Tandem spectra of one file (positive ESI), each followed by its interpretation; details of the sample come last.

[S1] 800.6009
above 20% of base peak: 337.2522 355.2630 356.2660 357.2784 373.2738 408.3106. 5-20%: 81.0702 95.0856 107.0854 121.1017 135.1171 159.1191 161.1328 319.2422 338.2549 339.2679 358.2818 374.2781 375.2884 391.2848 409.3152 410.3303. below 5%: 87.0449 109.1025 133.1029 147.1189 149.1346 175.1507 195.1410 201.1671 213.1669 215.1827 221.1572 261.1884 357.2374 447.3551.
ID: Best ion formula, uncertain: C48H82NO8+. This ion alone may not settle the call. Confidence 0.74. tR 5.1 min.
Peak formulas, by exact mass: 408.3106 C24H42NO4+; 391.2848 C24H39O4+; 375.2884 C24H39O3+; 373.2738 C24H37O3+; 357.2784 C24H37O2+; 355.2630 C24H35O2+; 339.2679 C24H35O+; 337.2522 C24H33O+; 319.2422 C24H31+; 161.1328 C12H17+; 135.1171 C10H15+; 121.1017 C9H13+; 107.0854 C8H11+; 95.0856 C7H11+; 87.0449 C4H7O2+; 81.0702 C6H9+

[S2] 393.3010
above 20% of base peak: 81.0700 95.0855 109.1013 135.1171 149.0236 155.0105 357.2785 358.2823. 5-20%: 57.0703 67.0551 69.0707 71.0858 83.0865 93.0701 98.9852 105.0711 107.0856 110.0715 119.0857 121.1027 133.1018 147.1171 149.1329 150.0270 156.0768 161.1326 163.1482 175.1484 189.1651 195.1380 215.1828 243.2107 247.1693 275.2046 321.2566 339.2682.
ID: Ion C24H41O4+, likely [M+H]+ of C24H40O4; structure open. Confidence 0.91. tR 5.0 min.
Possible structures (probability): Hyodeoxycholic acid, CC(CCC(=O)O)C1CCC2C3CC(O)C4CC(O)CCC4(C)C3CCC12C as [M+H]+, p=7%; 1beta,3alpha-Dihydroxy-5beta-cholan-24-oic Acid, CC(CCC(=O)O)C1CCC2C3CCC4CC(O)CC(O)C4(C)C3CCC12C as [M+H]+, p=6%; Deoxycholic acid, CC(CCC(=O)O)C1CCC2C3CCC4CC(O)CCC4(C)C3CC(O)C12C as [M+H]+, p=6%; CC(CCC(=O)O)C1CCC(C)C2C(O)CC3CC(O)CCC3(C)C2CC(O)C1 as [M+H-H2O]+, p=6%; CC(CCC(=O)O)C1CCC2C3CCC4CC(O)CCC4(C)C3C(O)CC12C as [M+H]+, p=5%; something else, p=70%
Peak formulas, by exact mass: 357.2785 C24H37O2+ (loss of 2 H2O); 339.2682 C24H35O+ (loss of 3 H2O); 321.2566 C24H33+ (loss of H8O4); 247.1693 C16H23O2+; 243.2107 C18H27+; 195.1380 C12H19O2+; 189.1651 C14H21+; 175.1484 C13H19+; 163.1482 C12H19+; 161.1326 C12H17+; 149.1329 C11H17+; 149.0236 C8H5O3+; 147.1171 C11H15+; 135.1171 C10H15+; 133.1018 C10H13+; 119.0857 C9H11+; 109.1013 C8H13+; 107.0856 C8H11+; 105.0711 C8H9+; 95.0855 C7H11+; 93.0701 C7H9+; 83.0865 C6H11+; 81.0700 C6H9+; 71.0858 C5H11+; 69.0707 C5H9+; 67.0551 C5H7+; 57.0703 C4H9+

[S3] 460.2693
above 20% of base peak: 119.0856 135.0805. 5-20%: 120.0888. below 5%: 69.0337 107.0855 129.0546 136.0838 147.0652 281.1376 415.2112.
ID: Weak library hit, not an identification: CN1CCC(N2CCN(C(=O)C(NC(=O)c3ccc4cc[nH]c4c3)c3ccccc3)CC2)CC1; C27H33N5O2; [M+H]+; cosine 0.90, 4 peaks. Fragments with one fitting formula: 119.0856 C9H11+. tR 4.9 min.

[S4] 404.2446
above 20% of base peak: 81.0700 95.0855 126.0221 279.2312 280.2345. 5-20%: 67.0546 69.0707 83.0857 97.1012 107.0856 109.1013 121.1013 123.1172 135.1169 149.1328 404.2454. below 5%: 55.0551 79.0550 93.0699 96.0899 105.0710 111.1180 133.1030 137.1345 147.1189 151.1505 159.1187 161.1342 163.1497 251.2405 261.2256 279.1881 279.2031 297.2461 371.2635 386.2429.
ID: A weak lead: FA 18:2;O amide of taurine, C20H37NO5S, [M+H]+. Confidence 0.68. tR 5.1 min.
Peak formulas, by exact mass: 404.2454 precursor; 279.2312 C18H31O2+; 149.1328 C11H17+; 135.1169 C10H15+; 126.0221 C2H8NO3S+; 123.1172 C9H15+; 121.1013 C9H13+; 109.1013 C8H13+; 107.0856 C8H11+; 97.1012 C7H13+; 95.0855 C7H11+; 93.0699 C7H9+; 83.0857 C6H11+; 81.0700 C6H9+; 69.0707 C5H9+; 67.0546 C5H7+

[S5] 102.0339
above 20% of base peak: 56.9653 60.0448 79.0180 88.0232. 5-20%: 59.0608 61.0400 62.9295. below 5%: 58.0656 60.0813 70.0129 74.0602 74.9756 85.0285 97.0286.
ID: No confident match or formula. tR 5.1 min.

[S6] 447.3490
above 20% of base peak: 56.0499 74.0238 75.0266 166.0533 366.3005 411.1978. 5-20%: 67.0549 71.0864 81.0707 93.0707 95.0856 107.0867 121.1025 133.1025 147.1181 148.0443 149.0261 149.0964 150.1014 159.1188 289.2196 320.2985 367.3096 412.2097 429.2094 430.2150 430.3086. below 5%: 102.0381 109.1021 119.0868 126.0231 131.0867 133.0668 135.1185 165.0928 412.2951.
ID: Best ion formula, uncertain: C28H47O4+. A better scan would help confirm this. Some main peaks are unassigned, so the spectrum may be mixed. tR 5.0 min.

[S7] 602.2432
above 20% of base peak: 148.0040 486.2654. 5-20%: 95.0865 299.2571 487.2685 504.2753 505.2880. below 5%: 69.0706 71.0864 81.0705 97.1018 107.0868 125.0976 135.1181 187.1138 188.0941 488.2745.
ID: [M+Na]+ of C26H45NO9S2; probably taurodeoxycholic acid 3-sulfate, CC(CCC(=O)NCCS(=O)(=O)O)C1CCC2C3CCC4CC(OS(=O)(=O)O)CCC4(C)C3CC(O)C12C or a near isomer. Confidence 0.90. tR 5.0 min.
Possible structures for C26H45NO9S2 [M+Na]+ (probability): taurodeoxycholic acid 3-sulfate, CC(CCC(=O)NCCS(=O)(=O)O)C1CCC2C3CCC4CC(OS(=O)(=O)O)CCC4(C)C3CC(O)C12C, p=32%; Taurochenodeoxycholic acid 3-sulfate, CC(CCC(=O)NCCS(=O)(=O)O)C1CCC2C3C(O)CC4CC(OS(=O)(=O)O)CCC4(C)C3CCC12C, p=8%; Taurochenodeoxycholic acid 7-sulfate, CC(CCC(=O)NCCS(=O)(=O)O)C1CCC2C3C(OS(=O)(=O)O)CC4CC(O)CCC4(C)C3CCC12C, p=5%; something else, p=55%
Peak formulas, by exact mass: 504.2753 C26H43NNaO5S+ (loss of H2O4S); 299.2571 C18H35O3+; 107.0868 C8H11+; 95.0865 C7H11+; 81.0705 C6H9+; 71.0864 C5H11+

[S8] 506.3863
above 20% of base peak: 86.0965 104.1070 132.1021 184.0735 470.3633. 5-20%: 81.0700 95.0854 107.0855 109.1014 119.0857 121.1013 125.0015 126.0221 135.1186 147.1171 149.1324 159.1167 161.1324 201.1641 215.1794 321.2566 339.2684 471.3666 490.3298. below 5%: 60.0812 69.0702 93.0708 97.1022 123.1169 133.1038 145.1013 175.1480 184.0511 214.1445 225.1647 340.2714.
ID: Mass differences fit 2 H2O to 470.3633. Fragments with one fitting formula: 161.1324 C12H17+, 159.1167 C12H15+, 149.1324 C11H17+, 147.1171 C11H15+, 121.1013 C9H13+, 119.0857 C9H11+, 109.1014 C8H13+, 107.0855 C8H11+, 104.1070 C5H14NO+, 95.0854 C7H11+, 86.0965 C5H12N+, 81.0700 C6H9+. tR 5.1 min.

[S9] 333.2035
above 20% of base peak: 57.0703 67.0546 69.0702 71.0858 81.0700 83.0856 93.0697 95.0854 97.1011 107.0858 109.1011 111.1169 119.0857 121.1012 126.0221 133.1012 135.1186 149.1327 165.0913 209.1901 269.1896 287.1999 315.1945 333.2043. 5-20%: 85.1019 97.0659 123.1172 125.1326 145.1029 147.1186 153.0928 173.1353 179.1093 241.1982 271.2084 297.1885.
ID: Ion C20H29O4+, likely [M+H]+ of C20H28O4; structure open. Confidence 0.84. tR 4.9 min.
Possible structures for C20H28O4 [M+H]+ (probability): Gibberellin A12, C=C1CC23CC1CCC2C1(C)CCCC(C)(C(=O)O)C1C3C(=O)O, p=19%; something else, p=81%
Peak formulas, by exact mass: 333.2043 precursor; 315.1945 C20H27O3+ (loss of H2O); 287.1999 C19H27O2+ (loss of CH2O2); 269.1896 C19H25O+ (loss of CH2O2 + H2O); 209.1901 C14H25O+; 165.0913 C10H13O2+; 149.1327 C11H17+; 133.1012 C10H13+; 125.1326 C9H17+; 123.1172 C9H15+; 121.1012 C9H13+; 119.0857 C9H11+; 111.1169 C8H15+; 109.1011 C8H13+; 107.0858 C8H11+; 97.1011 C7H13+; 97.0659 C6H9O+; 95.0854 C7H11+; 93.0697 C7H9+; 85.1019 C6H13+; 83.0856 C6H11+; 81.0700 C6H9+; 71.0858 C5H11+; 69.0702 C5H9+; 67.0546 C5H7+; 57.0703 C4H9+

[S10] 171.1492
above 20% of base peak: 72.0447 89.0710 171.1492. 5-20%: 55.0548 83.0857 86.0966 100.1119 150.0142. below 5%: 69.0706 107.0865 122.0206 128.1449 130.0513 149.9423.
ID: Ion C9H19N2O+, likely [M+H]+ of C9H18N2O; structure open. Confidence 0.87. tR 5.1 min.
Possible structures for C9H18N2O [M+H]+ (probability): 3-Cyclohexyl-1,1-dimethylurea, CN(C)C(=O)NC1CCCCC1, p=16%; something else, p=84%
Peak formulas, by exact mass: 171.1492 precursor; 100.1119 C6H14N+ (loss of C3H5NO); 89.0710 C3H9N2O+ (loss of C6H10); 86.0966 C5H12N+ (loss of C4H7NO); 83.0857 C6H11+ (loss of C3H8N2O); 72.0447 C3H6NO+ (loss of C6H13N); 55.0548 C4H7+

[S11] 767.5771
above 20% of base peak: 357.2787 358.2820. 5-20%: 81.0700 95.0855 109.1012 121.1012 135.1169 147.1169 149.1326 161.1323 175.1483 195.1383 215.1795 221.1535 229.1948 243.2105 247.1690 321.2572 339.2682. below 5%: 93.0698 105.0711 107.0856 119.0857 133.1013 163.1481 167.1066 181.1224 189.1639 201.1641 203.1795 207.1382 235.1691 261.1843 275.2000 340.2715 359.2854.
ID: [M+H]+ of C48H78O7; a weak lead is CC(CCC(=O)OC1CCC2(C)C(CCC3C2CC(O)C2(C)C(C(C)CCC(=O)O)CCC32)C1)C1CCC2C3CCC4CC(O)CCC4(C)C3CC(O)C12C or something close to it. Confidence 0.51. tR 5.0 min.
Peak formulas, by exact mass: 357.2787 C24H37O2+; 339.2682 C24H35O+; 321.2572 C24H33+; 275.2000 C18H27O2+; 247.1690 C16H23O2+; 243.2105 C18H27+; 229.1948 C17H25+; 221.1535 C14H21O2+; 215.1795 C16H23+; 201.1641 C15H21+; 195.1383 C12H19O2+; 189.1639 C14H21+; 175.1483 C13H19+; 163.1481 C12H19+; 161.1323 C12H17+; 149.1326 C11H17+; 147.1169 C11H15+; 135.1169 C10H15+; 121.1012 C9H13+; 109.1012 C8H13+; 107.0856 C8H11+; 95.0855 C7H11+; 81.0700 C6H9+

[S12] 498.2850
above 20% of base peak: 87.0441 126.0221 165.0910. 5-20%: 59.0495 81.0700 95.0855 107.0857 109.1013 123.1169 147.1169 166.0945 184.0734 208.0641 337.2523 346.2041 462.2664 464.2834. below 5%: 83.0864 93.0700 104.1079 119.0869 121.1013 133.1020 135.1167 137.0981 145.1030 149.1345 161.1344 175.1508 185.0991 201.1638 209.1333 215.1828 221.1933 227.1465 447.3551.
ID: Ion C26H44NO6S+, likely [M+H]+ of C26H43NO6S; structure open. Confidence 0.83. tR 5.0 min.
Possible structures for C26H43NO6S [M+H]+ (probability): Cc1c(C)c2c(c(C)c1O)CCC(C)(CCCC(C)CCCC(C)C(=O)NCCS(=O)(=O)O)O2 (in silico), p=15%; something else, p=85%
Peak formulas, by exact mass: 462.2664 C26H40NO4S+ (loss of 2 H2O); 337.2523 C24H33O+; 208.0641 C7H14NO4S+; 201.1638 C15H21+; 165.0910 C10H13O2+; 147.1169 C11H15+; 126.0221 C2H8NO3S+; 123.1169 C9H15+; 121.1013 C9H13+; 109.1013 C8H13+; 107.0857 C8H11+; 95.0855 C7H11+; 87.0441 C4H7O2+; 81.0700 C6H9+; 59.0495 C3H7O+

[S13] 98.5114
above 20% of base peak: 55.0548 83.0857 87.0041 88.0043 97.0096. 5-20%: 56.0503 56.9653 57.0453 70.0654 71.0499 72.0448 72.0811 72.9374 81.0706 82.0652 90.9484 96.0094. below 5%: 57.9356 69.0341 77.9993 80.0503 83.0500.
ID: Unknown. tR 5.0 min.

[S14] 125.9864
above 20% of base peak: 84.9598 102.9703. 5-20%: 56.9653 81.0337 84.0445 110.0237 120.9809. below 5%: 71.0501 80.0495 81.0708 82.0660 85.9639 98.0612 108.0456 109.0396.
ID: Reads as calcium adduct ion (CaC3H4NO2+). Confidence 0.65. tR 4.9 min.

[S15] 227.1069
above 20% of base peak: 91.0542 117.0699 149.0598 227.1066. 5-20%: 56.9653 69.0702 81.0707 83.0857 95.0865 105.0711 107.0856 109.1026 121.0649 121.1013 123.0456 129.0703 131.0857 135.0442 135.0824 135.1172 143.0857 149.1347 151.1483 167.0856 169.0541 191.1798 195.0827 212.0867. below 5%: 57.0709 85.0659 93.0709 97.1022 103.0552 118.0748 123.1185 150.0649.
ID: Best ion formula, uncertain: C15H15O2+. Confidence 0.89. tR 4.9 min.
Peak formulas, by exact mass: 227.1066 precursor; 167.0856 C13H11+ (loss of C2H4O2); 149.0598 C9H9O2+ (loss of C6H6); 143.0857 C11H11+ (loss of C4H4O2); 135.0442 C8H7O2+ (loss of C7H8); 131.0857 C10H11+ (loss of C5H4O2); 129.0703 C10H9+ (loss of C5H6O2); 121.0649 C8H9O+; 117.0699 C9H9+; 107.0856 C8H11+; 105.0711 C8H9+; 103.0552 C8H7+; 95.0865 C7H11+; 93.0709 C7H9+; 91.0542 C7H7+; 85.0659 C5H9O+; 81.0707 C6H9+; 69.0702 C5H9+; 57.0709 C4H9+

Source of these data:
Source: Mus musculus
Acquired on: Q-Exactive
Study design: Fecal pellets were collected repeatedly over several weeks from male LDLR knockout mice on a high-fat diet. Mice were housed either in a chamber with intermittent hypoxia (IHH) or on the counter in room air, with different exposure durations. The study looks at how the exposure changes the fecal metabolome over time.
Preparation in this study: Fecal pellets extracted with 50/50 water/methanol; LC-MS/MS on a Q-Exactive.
Run details: dose: 6 weeks; cage: 5; setting: In chamber; medium: high-fat diet; treatment: intermittent hypoxia (IHH); genotype: LDLR knockout; extract: 50/50 water/methanol; material: feces; time: collection 2; latitude and longitude as deposited: 32.84 N, 117.26 W
Study: Mouse Fecal Metabolites
